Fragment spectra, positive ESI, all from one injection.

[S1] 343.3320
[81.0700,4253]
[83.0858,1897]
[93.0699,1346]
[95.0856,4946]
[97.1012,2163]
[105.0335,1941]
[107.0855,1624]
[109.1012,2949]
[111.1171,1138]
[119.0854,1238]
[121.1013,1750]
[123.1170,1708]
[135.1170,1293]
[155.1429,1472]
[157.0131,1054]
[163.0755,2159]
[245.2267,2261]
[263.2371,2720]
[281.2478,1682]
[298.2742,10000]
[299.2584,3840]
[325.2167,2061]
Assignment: Losses from the precursor: C2H7N to 298.2742. Fragments with one fitting formula: 155.1429 C10H19O+, 135.1170 C10H15+, 123.1170 C9H15+, 121.1013 C9H13+, 119.0854 C9H11+, 111.1171 C8H15+, 109.1012 C8H13+, 107.0855 C8H11+, 97.1012 C7H13+, 95.0856 C7H11+, 93.0699 C7H9+, 83.0858 C6H11+, 81.0700 C6H9+. Formula candidates: C20H43N2O2+ (score 0.32, explains 75%). tR 10.6 min.

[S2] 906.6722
[75.0442,208]
[81.0701,245]
[87.0441,609] (C4H7O2+)
[97.0649,751] (C6H9O+)
[99.0804,909] (C6H11O+)
[101.0963,582] (C6H13O+)
[115.0754,3174] (C6H11O2+)
[117.0911,10000] (C6H13O2+)
[157.1224,502] (C9H17O2+)
[159.1380,348]
[175.1331,4053] (C9H19O3+)
[233.1750,1630] (C12H25O4+)
[291.2185,236]
[324.0937,531]
[447.3490,231]
Assignment: Likely CC(O)COC(C)COC(C)COC(C)COC(C)COC(C)COC(C)COC(C)COC(C)COC(C)COC(C)COC(C)COC(C)COC(C)COC(C)CO (C45H92O16, [M+NH4]+). Class: Organooxygen compounds. Confidence 0.77. tR 10.6 min.
Chance of each structure for C45H92O16 [M+NH4]+: 0.77 CC(O)COC(C)COC(C)COC(C)COC(C)COC(C)COC(C)COC(C)COC(C)COC(C)COC(C)COC(C)COC(C)COC(C)COC(C)CO; 0.23 other

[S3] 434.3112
[81.0701,5446] (C6H9+)
[85.0650,4238] (C5H9O+)
[93.0699,5697] (C7H9+)
[95.0492,3125] (C6H7O+)
[95.0857,5243] (C7H11+)
[107.0857,7164] (C8H11+)
[109.1013,6057] (C8H13+)
[111.0806,3386] (C7H11O+)
[119.0859,4003] (C9H11+)
[123.1170,3120] (C9H15+)
[133.1013,3770] (C10H13+)
[137.0963,4282] (C9H13O+)
[153.0915,3256] (C9H13O2+)
[154.1227,7112] (C9H16NO+)
[163.0755,4467] (C10H11O2+)
[167.1069,4864] (C10H15O2+)
[172.1333,9692] (C9H18NO2+)
[207.1385,3193] (C13H19O2+)
[285.1214,5969]
[287.1008,3125]
[313.1164,5238]
[359.1226,10000]
Assignment: The ion is C22H44NO7+. A better scan would help confirm this. Confidence 0.91. tR 10.6 min.

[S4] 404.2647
[81.0701,2427] (C6H9+)
[85.0650,2089] (C5H9O+)
[85.1013,1539] (C6H13+)
[93.0699,2393] (C7H9+)
[95.0492,2849] (C6H7O+)
[95.0856,4077] (C7H11+)
[107.0856,2744] (C8H11+)
[109.1013,2993] (C8H13+)
[111.1168,1956] (C8H15+)
[113.0598,2147] (C6H9O2+)
[121.1013,1984] (C9H13+)
[123.1169,1572] (C9H15+)
[125.0961,1378] (C8H13O+)
[129.0182,10000] (C5H5O4+)
[149.0961,1407] (C10H13O+)
[153.0910,1865] (C9H13O2+)
[167.1071,1371] (C10H15O2+)
[185.0812,6533] (C9H13O4+)
[199.1328,6001] (C11H19O3+)
[215.1642,1685] (C12H23O3+)
[229.1799,7725] (C13H25O3+)
[259.1542,1519] (C13H23O5+)
Assignment: Likely formula C20H34O7 ([M+NH4]+, ion C20H38NO7+). Confidence 0.85. tR 10.6 min.

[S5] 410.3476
[83.0857,612] (C6H11+)
[85.1013,4172] (C6H13+)
[87.0442,708] (C4H7O2+)
[89.0598,10000]
[97.1012,228]
[99.1169,332]
[103.0753,218]
[117.0910,309]
[131.1067,1315] (C7H15O2+)
[133.0860,850]
[141.1638,367]
[147.1016,411] (C7H15O3+)
[177.1123,461]
[185.1901,311]
[229.2164,1779]
[273.2425,459]
[287.2583,415]
[393.3214,1437] (C21H45O6+ (NH3 lost))
Assignment: [M+NH4]+ of C21H44O6; a weak lead is 2-[2-[2-[2-(2-undecoxyethoxy)ethoxy]ethoxy]ethoxy]ethanol, CCCCCCCCCCCOCCOCCOCCOCCOCCO or something close to it. Class: Organooxygen compounds. Confidence 0.51. tR 10.6 min.

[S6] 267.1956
[79.0545,1801] (C6H7+)
[81.0701,3801] (C6H9+)
[83.0493,1720] (C5H7O+)
[91.0543,1628] (C7H7+)
[93.0699,3354] (C7H9+)
[95.0856,4343] (C7H11+)
[98.9842,1836]
[105.0699,2085] (C8H9+)
[107.0857,2856] (C8H11+)
[109.1012,1829] (C8H13+)
[111.0442,2064] (C6H7O2+)
[119.0856,2544] (C9H11+)
[121.1012,2654] (C9H13+)
[125.0598,1626] (C7H9O2+)
[133.1012,2471] (C10H13+)
[151.0756,3738] (C9H11O2+)
[175.1481,2236] (C13H19+ (C3H8O3 lost))
[179.1432,2715] (C12H19O+ (C4H8O2 lost))
[235.1120,10000]
[235.1687,2822] (C15H23O2+ (CH4O lost))
[249.1855,1975] (C16H25O2+ (H2O lost))
[267.1967,3186] (C16H27O3+ (precursor))
Assignment: The ion is C16H27O3+. Confidence 1.00. tR 10.7 min.

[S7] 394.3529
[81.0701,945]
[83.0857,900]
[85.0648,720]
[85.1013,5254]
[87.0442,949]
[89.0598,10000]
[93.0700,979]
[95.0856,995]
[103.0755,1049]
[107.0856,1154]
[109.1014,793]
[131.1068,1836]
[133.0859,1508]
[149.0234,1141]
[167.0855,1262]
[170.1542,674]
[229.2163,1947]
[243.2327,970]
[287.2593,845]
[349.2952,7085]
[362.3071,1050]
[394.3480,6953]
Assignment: Losses from the precursor: C2H7N to 349.2952. Fragments with one fitting formula: 170.1542 C10H20NO+, 133.0859 C6H13O3+, 131.1068 C7H15O2+, 109.1014 C8H13+, 107.0856 C8H11+, 103.0755 C5H11O2+, 95.0856 C7H11+, 93.0700 C7H9+, 89.0598 C4H9O2+, 87.0442 C4H7O2+, 85.1013 C6H13+, 85.0648 C5H9O+, 83.0857 C6H11+, 81.0701 C6H9+. tR 10.7 min.

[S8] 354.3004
[95.0855,341]
[109.1012,1582] (C8H13+)
[119.0855,282]
[136.1120,224]
[137.0961,458] (C9H13O+)
[154.1227,9272] (C9H16NO+)
[172.1332,10000] (C9H18NO2+)
Assignment: [M+H]+ of C21H39NO3; a weak lead is 2-[1-[(dodecanoylamino)methyl]cyclohexyl]acetic acid, CCCCCCCCCCCC(=O)NCC1(CC(=O)O)CCCCC1 or something close to it. Confidence 0.50. tR 10.7 min.
Chance of each structure for C21H39NO3 [M+H]+: 0.50 2-[1-[(dodecanoylamino)methyl]cyclohexyl]acetic acid, CCCCCCCCCCCC(=O)NCC1(CC(=O)O)CCCCC1; 0.50 other

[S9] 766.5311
[85.1013,1744] (C6H13+)
[87.0441,2905] (C4H7O2+)
[89.0598,10000] (C4H9O2+)
[93.0701,385]
[95.0856,403] (C7H11+)
[107.0855,332]
[121.0649,1542] (C8H9O+)
[131.0705,946] (C6H11O3+)
[133.0860,6665] (C6H13O3+)
[135.0807,540] (C9H11O+)
[147.0808,1033] (C10H11O+)
[149.0965,1053] (C10H13O+)
[163.1118,440] (C11H15O+)
[165.0907,712] (C10H13O2+)
[175.0966,506] (C8H15O4+)
[177.1124,1344] (C8H17O4+)
[191.1074,337]
[193.1221,378]
[247.2056,2539] (C17H27O+)
[273.2218,412] (C19H29O+)
[291.2320,3059] (C19H31O2+)
[766.5294,350] (C39H76NO13+ (precursor))
Assignment: [M+NH4]+ of C39H72O13; a weak lead is CCCCCCCCCc1ccc(OCCOCCOCCOCCOCCOCCOCCOCCOCCOCCOCCOCCO)cc1 or something close to it. Confidence 0.52. tR 10.7 min.
Chance of each structure for C39H72O13 [M+NH4]+: 0.33 CCCCCCCCCc1ccc(OCCOCCOCCOCCOCCOCCOCCOCCOCCOCCOCCOCCO)cc1; 0.04 CCCCCCC(C)(C)c1ccc(OCCOCCOCCOCCOCCOCCOCCOCCOCCOCCOCCOCCO)cc1; 0.63 other

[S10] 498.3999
[85.1013,2042] (C6H13+)
[87.0442,492] (C4H7O2+)
[89.0598,10000] (C4H9O2+)
[93.0699,435] (C7H9+)
[95.0492,600] (C6H7O+)
[95.0856,414] (C7H11+)
[97.1013,417] (C7H13+)
[107.0856,615] (C8H11+)
[113.0598,518] (C6H9O2+)
[117.0910,682] (C6H13O2+)
[121.1013,482] (C9H13+)
[123.1168,1080] (C9H15+)
[131.0703,462] (C6H11O3+)
[133.0860,5493] (C6H13O3+)
[151.1119,1710] (C10H15O+)
[163.0756,467] (C10H11O2+)
[177.1124,1622] (C8H17O4+)
[243.2321,668] (C15H31O2+)
[287.2587,448]
[327.2014,878] (C14H31O8+)
[346.2741,529]
[481.3740,1224] (C25H53O8+ (NH3 lost))
Assignment: [M+NH4]+ of C25H52O8; a weak lead is CCCCCCCCCCCOCCOCCOCCOCCOCCOCCOCCO or something close to it. Class: Organooxygen compounds. Confidence 0.51. tR 10.7 min.
Chance of each structure for C25H52O8 [M+NH4]+: 0.27 CCCCCCCCCCCOCCOCCOCCOCCOCCOCCOCCO; 0.73 other

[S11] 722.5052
[85.1013,1627] (C6H13+)
[87.0442,2688] (C4H7O2+)
[89.0598,10000] (C4H9O2+)
[91.0542,351]
[93.0699,380]
[107.0856,411] (C8H11+)
[121.0648,1611] (C8H9O+)
[131.0702,802] (C6H11O3+)
[133.0860,6143] (C6H13O3+)
[135.0805,584] (C9H11O+)
[147.0806,994] (C10H11O+)
[149.0960,1016] (C10H13O+)
[163.1117,487] (C11H15O+)
[165.0908,866] (C10H13O2+)
[175.0967,387]
[177.1123,1255] (C8H17O4+)
[191.1069,332]
[209.1171,343]
[247.2056,2386] (C17H27O+)
[273.2218,414] (C19H29O+)
[291.2321,2903] (C19H31O2+)
[722.5068,353] (C37H72NO12+ (precursor))
Assignment: [M+NH4]+ of C37H68O12; a weak lead is CCCCCCCCCc1ccc(OCCOCCOCCOCCOCCOCCOCCOCCOCCOCCOCCO)cc1 or something close to it. Confidence 0.52. tR 10.7 min.
Chance of each structure for C37H68O12 [M+NH4]+: 0.37 CCCCCCCCCc1ccc(OCCOCCOCCOCCOCCOCCOCCOCCOCCOCCOCCO)cc1; 0.11 CCCCCCC(C)(C)c1ccc(OCCOCCOCCOCCOCCOCCOCCOCCOCCOCCOCCO)cc1; 0.06 CCC(C)CCC(CC)c1ccc(OCCOCCOCCOCCOCCOCCOCCOCCOCCOCCOCCO)cc1; 0.46 other

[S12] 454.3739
[83.0858,244]
[85.1013,2305] (C6H13+)
[87.0441,296]
[89.0598,10000] (C4H9O2+)
[95.0856,259]
[97.1012,413] (C7H13+)
[99.1168,287]
[107.0856,278]
[109.1012,292]
[112.0758,883]
[117.0911,356]
[130.0863,605]
[133.0860,5361] (C6H13O3+)
[154.1228,549] (C9H16NO+)
[163.0753,254]
[177.1123,1469] (C8H17O4+)
[195.1228,243]
[239.1484,374]
[243.2319,803] (C15H31O2+)
[283.1753,1533] (C12H27O7+)
[287.2578,293]
[437.3476,1895] (C23H49O7+ (NH3 lost))
Assignment: [M+NH4]+ of C23H48O7; a weak lead is CCCCCCCCCCCOCCOCCOCCOCCOCCOCCO or something close to it. Class: Organooxygen compounds. Confidence 0.65. tR 10.7 min.
Chance of each structure for C23H48O7 [M+NH4]+: 0.65 CCCCCCCCCCCOCCOCCOCCOCCOCCOCCO; 0.35 other

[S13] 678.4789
[85.1014,2117] (C6H13+)
[87.0442,2445] (C4H7O2+)
[89.0598,10000] (C4H9O2+)
[93.0701,475] (C7H9+)
[107.0856,430] (C8H11+)
[119.0853,381]
[121.0649,1998] (C8H9O+)
[131.0704,802] (C6H11O3+)
[133.0860,7002] (C6H13O3+)
[135.0804,606] (C9H11O+)
[147.0805,1216] (C10H11O+)
[149.0963,983] (C10H13O+)
[163.1120,456] (C11H15O+)
[165.0911,1060] (C10H13O2+)
[175.0970,406] (C8H15O4+)
[177.1124,1614] (C8H17O4+)
[209.1172,383]
[247.2058,2610] (C17H27O+)
[273.2213,332]
[291.2321,3306] (C19H31O2+)
[335.2589,513] (C21H35O3+)
[661.4550,498]
Assignment: [M+NH4]+ of C35H64O11; a weak lead is CCCCCCCCCc1ccc(OCCOCCOCCOCCOCCOCCOCCOCCOCCOCCO)cc1 or something close to it. Class: Phenol ethers. Confidence 0.52. tR 10.7 min.
Chance of each structure for C35H64O11 [M+NH4]+: 0.18 CCCCCCCCCc1ccc(OCCOCCOCCOCCOCCOCCOCCOCCOCCOCCO)cc1; 0.14 CCCCCCC(C)(C)c1ccc(OCCOCCOCCOCCOCCOCCOCCOCCOCCOCCO)cc1; 0.06 CC(C)CC(C)CC(C)c1ccc(OCCOCCOCCOCCOCCOCCOCCOCCOCCOCCO)cc1; 0.62 other

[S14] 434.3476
[81.0701,2958] (C6H9+)
[85.0650,4543] (C5H9O+)
[93.0699,5415] (C7H9+)
[95.0856,3694] (C7H11+)
[107.0856,5868] (C8H11+)
[109.0651,2213] (C7H9O+)
[109.1013,3847] (C8H13+)
[111.1169,9783] (C8H15+)
[121.1011,2275] (C9H13+)
[123.1168,4278] (C9H15+)
[131.0856,2452] (C10H11+)
[133.1012,2869] (C10H13+)
[135.0805,2565] (C9H11O+)
[149.0961,2818] (C10H13O+)
[153.0911,5814] (C9H13O2+)
[163.0752,2398] (C10H11O2+)
[167.1066,2286] (C10H15O2+)
[199.1328,10000] (C11H19O3+)
[199.1693,6590] (C12H23O2+)
[247.1695,4754]
[291.1955,2578]
[349.2375,3480]
Assignment: Best ion formula, uncertain: C23H48NO6+. This ion alone may not settle the call. Confidence 0.89. tR 10.7 min.

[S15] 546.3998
[85.1013,2238] (C6H13+)
[87.0442,1177] (C4H7O2+)
[89.0598,10000]
[91.0542,375]
[93.0700,662] (C7H9+)
[121.0648,3994] (C8H9O+)
[133.0860,6665]
[135.0804,408] (C9H11O+)
[147.0805,1377] (C10H11O+)
[149.0962,647] (C10H13O+)
[163.1119,396]
[165.0911,2700] (C10H13O2+)
[167.1069,323]
[177.1124,1621]
[191.1067,352]
[209.1172,1208] (C12H17O3+)
[247.2058,2554] (C17H27O+)
[291.2320,3223] (C19H31O2+)
[315.1806,336]
[335.2581,641]
[403.2328,1757] (C20H35O8+)
[529.3734,1516] (C29H53O8+ (NH3 lost))
Assignment: [M+NH4]+ of C29H52O8; a weak lead is CCCCCCCCCc1ccc(OCCOCCOCCOCCOCCOCCOCCO)cc1 or something close to it. Class: Benzene and substituted derivatives. Confidence 0.52. tR 10.7 min.
Chance of each structure for C29H52O8 [M+NH4]+: 0.22 CCCCCCCCCc1ccc(OCCOCCOCCOCCOCCOCCOCCO)cc1; 0.18 CCCCCCC(C)(C)c1ccc(OCCOCCOCCOCCOCCOCCOCCO)cc1; 0.60 other

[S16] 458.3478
[85.1013,1050] (C6H13+)
[89.0598,3896]
[93.0699,1866] (C7H9+)
[105.0699,1293] (C8H9+)
[107.0856,2954] (C8H11+)
[121.0649,3511] (C8H9O+)
[121.1012,6919] (C9H13+)
[122.1091,3486]
[131.0856,837] (C10H11+)
[133.0860,2693]
[135.0805,590] (C9H11O+)
[149.0962,3398] (C10H13O+)
[165.0911,2280] (C10H13O2+)
[167.1067,618] (C10H15O2+)
[168.9509,595]
[209.1172,876] (C12H17O3+)
[247.2059,765] (C17H27O+)
[249.0137,10000]
[291.2322,767]
[295.0191,1097]
[315.1805,3455] (C16H27O6+)
[441.3218,777] (C25H45O6+ (NH3 lost))
Assignment: The ion is C25H48NO6+. A better scan would help confirm this. Confidence 0.98. tR 10.8 min.

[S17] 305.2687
[81.0701,798] (C6H9+)
[83.0857,861] (C6H11+)
[85.1013,5688] (C6H13+)
[89.0598,10000]
[95.0856,843] (C7H11+)
[97.1013,553] (C7H13+)
[107.0704,572] (C4H11O3+)
[107.0856,817] (C8H11+)
[109.1015,698] (C8H13+)
[119.0857,758] (C9H11+)
[121.1013,627] (C9H13+)
[133.0860,1453]
[133.1010,523] (C10H13+)
[151.0966,2405] (C6H15O4+)
[159.1165,555]
[175.0579,1216]
[189.0736,1008]
[203.0892,902]
[217.1052,1003]
[231.1196,955]
[245.1351,556]
[287.2356,684]
Assignment: [M+H]+ of C17H36O4; a weak lead is 2-[2-(2-undecoxyethoxy)ethoxy]ethanol, CCCCCCCCCCCOCCOCCOCCO or something close to it. Class: Organooxygen compounds. Confidence 0.65. tR 10.8 min.
Chance of each structure for C17H36O4 [M+H]+: 0.65 2-[2-(2-undecoxyethoxy)ethoxy]ethanol, CCCCCCCCCCCOCCOCCOCCO; 0.03 2-[2-[2-(8-methyldecoxy)ethoxy]ethoxy]ethanol, CCC(C)CCCCCCCOCCOCCOCCO; 0.32 other

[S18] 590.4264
[85.1013,1727] (C6H13+)
[87.0442,1181] (C4H7O2+)
[89.0598,10000]
[93.0701,980] (C7H9+)
[105.0336,1285] (C7H5O+)
[105.0700,793] (C8H9+)
[107.0856,1110] (C8H11+)
[121.0649,3523] (C8H9O+)
[133.0860,6426]
[135.0806,1385] (C9H11O+)
[147.0804,1469] (C10H11O+)
[149.0600,1278] (C9H9O2+)
[149.0960,1768] (C10H13O+)
[159.1170,1026] (C12H15+)
[163.0755,4187] (C10H11O2+)
[165.0911,2062] (C10H13O2+)
[177.1124,1425]
[209.1175,742] (C12H17O3+)
[247.2060,2128] (C17H27O+)
[291.2321,3555] (C19H31O2+)
[447.2603,858] (C22H39O9+)
[573.4012,1316] (C31H57O9+ (NH3 lost))
Assignment: [M+NH4]+ of C31H56O9; a weak lead is CCCCCCCCCc1ccc(OCCOCCOCCOCCOCCOCCOCCOCCO)cc1 or something close to it. Class: Phenol ethers. Confidence 0.52. tR 10.8 min.
Chance of each structure for C31H56O9 [M+NH4]+: 0.30 CCCCCCCCCc1ccc(OCCOCCOCCOCCOCCOCCOCCOCCO)cc1; 0.20 CCCCCCC(C)(C)c1ccc(OCCOCCOCCOCCOCCOCCOCCOCCO)cc1; 0.50 other

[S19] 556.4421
[83.0858,928] (C6H11+)
[85.0650,821] (C5H9O+)
[85.1013,5073] (C6H13+)
[87.0442,925] (C4H7O2+)
[89.0598,10000] (C4H9O2+)
[93.0701,897] (C7H9+)
[105.0336,692] (C7H5O+)
[107.0857,841] (C8H11+)
[109.1015,656] (C8H13+)
[117.0910,1071] (C6H13O2+)
[131.1067,858] (C7H15O2+)
[133.0860,2357] (C6H13O3+)
[141.1638,591] (C10H21+)
[149.0600,719] (C9H9O2+)
[149.0964,603] (C10H13O+)
[151.1118,632] (C10H15O+)
[163.0755,1589] (C10H11O2+)
[177.1124,1031] (C8H17O4+)
[185.1904,724] (C12H25O+)
[229.1805,584] (C13H25O3+)
[229.2165,1727] (C14H29O2+)
[273.2426,1230] (C16H33O3+)
Assignment: [M+NH4]+ of C28H58O9; a weak lead is Octaethylene glycol monododecyl ether, CCCCCCCCCCCCOCCOCCOCCOCCOCCOCCOCCOCCO or something close to it. Class: Organooxygen compounds. Confidence 0.51. tR 10.8 min.

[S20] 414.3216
[85.1013,2006] (C6H13+)
[89.0598,4822]
[91.0542,248]
[93.0699,906] (C7H9+)
[95.0492,356]
[107.0855,208]
[121.0648,7090] (C8H9O+)
[133.0860,2539]
[147.0806,622] (C10H11O+)
[165.0911,4878] (C10H13O2+)
[177.1124,619]
[183.1017,523] (C10H15O3+)
[209.1173,1240] (C12H17O3+)
[227.1279,325]
[229.1798,274]
[247.2058,508]
[271.1542,10000] (C14H23O5+)
[291.2321,539]
[397.2953,754] (C23H41O5+ (NH3 lost))
Assignment: Likely formula C23H40O5 ([M+NH4]+, ion C23H44NO5+). Confidence 1.00. tR 10.8 min.
Chance of each structure for C23H40O5 [M+NH4]+: 0.30 CCCCCCC(C)(C)c1ccc(OCCOCCOCCOCCO)cc1; 0.70 other

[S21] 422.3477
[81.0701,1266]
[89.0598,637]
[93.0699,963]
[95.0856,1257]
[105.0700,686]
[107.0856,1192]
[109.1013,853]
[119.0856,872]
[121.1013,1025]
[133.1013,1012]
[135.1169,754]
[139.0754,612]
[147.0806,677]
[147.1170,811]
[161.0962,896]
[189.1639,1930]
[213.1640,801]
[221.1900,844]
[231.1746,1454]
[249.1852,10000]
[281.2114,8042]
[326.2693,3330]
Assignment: Best ion formula, uncertain: C22H48NO6+. A better scan would help confirm this. Some main peaks are unassigned, so the spectrum may be mixed. tR 10.8 min.

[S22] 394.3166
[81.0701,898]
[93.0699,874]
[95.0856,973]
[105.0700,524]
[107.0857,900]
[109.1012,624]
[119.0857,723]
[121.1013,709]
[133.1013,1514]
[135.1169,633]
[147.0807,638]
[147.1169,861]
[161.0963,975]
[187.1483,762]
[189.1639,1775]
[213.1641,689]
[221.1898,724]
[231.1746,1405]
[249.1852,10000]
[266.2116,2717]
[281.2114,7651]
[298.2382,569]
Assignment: The ion is C20H44NO6+. A better scan would help confirm this. Some main peaks are unassigned, so the spectrum may be mixed. tR 10.8 min.

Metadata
Source given for the study: environmental samples
Instrument: Q Exactive
Study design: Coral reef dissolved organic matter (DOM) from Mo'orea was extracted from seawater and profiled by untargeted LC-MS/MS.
Method: Q Exactive LC-MS/MS, PPL extract
Setting: coral reef, Mo'orea
Material: seawater DOM (PPL extract)
Data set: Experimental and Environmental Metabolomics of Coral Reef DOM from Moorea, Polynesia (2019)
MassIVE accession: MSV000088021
